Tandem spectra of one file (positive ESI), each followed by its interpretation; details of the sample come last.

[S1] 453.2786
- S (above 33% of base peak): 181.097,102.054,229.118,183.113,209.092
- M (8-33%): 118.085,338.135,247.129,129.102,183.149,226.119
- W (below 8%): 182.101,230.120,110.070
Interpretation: By mass alone: 118.085 C5H12NO2+, 102.054 C4H8NO2+. It comes off at 4.0 min.

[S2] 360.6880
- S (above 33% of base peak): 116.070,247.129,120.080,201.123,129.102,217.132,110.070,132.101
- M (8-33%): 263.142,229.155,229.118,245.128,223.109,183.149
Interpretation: By mass alone: 116.070 C5H10NO2+. It comes off at 4.5 min.

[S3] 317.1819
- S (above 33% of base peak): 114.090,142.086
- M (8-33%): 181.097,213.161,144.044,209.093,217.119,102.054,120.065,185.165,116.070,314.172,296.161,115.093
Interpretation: By mass alone: 116.070 C5H10NO2+, 102.054 C4H8NO2+. Formula candidates: C18H25N2O3+ (score 0.09, explains 85%). It comes off at 4.6 min.

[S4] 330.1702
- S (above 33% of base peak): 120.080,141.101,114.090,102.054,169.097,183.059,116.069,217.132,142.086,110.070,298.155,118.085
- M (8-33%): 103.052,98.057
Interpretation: By mass alone: 118.085 C5H12NO2+, 116.069 C5H10NO2+, 102.054 C4H8NO2+. It comes off at 5.3 min.

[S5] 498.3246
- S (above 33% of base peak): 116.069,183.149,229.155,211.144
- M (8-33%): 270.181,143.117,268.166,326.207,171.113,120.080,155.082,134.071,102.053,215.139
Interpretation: C24H44N5O6+; most likely C24H43N5O6 as [M+H]+. No structure assigned. (p = 0.76). It comes off at 5.4 min.
Peak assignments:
  102.053 C4H8NO2+
  116.069 C5H10NO2+
  134.071 C7H8N3+
  143.117 C7H15N2O+
  155.082 C7H11N2O2+
  171.113 C8H15N2O2+
  183.149 C10H19N2O+

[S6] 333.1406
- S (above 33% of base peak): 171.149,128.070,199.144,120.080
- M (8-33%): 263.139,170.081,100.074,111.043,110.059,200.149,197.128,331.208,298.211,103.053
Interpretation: Formula candidates: C17H21N2O5+ (score 0.11, explains 85%). It comes off at 5.8 min.

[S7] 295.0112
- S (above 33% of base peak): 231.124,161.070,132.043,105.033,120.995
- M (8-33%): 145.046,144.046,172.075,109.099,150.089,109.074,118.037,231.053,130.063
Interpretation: Ion formula C13H8N2NaO3S+; adduct and structure open. Another ion of the same compound would help confirm this. Some main peaks are unassigned, so the spectrum may be mixed. It comes off at 6.9 min.

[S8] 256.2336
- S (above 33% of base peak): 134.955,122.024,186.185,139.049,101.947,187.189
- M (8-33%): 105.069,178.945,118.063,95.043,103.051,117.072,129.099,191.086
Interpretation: Unknown. It comes off at 7.4 min.

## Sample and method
Sample origin: Photorhabdus or Xenorhabdus
MS platform: impact
Preparation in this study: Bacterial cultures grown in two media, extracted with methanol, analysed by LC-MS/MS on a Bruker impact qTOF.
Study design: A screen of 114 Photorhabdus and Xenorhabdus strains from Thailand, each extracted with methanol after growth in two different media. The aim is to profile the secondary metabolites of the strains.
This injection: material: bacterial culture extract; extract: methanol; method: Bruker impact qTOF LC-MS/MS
Study: PhotoXeno Thai screen
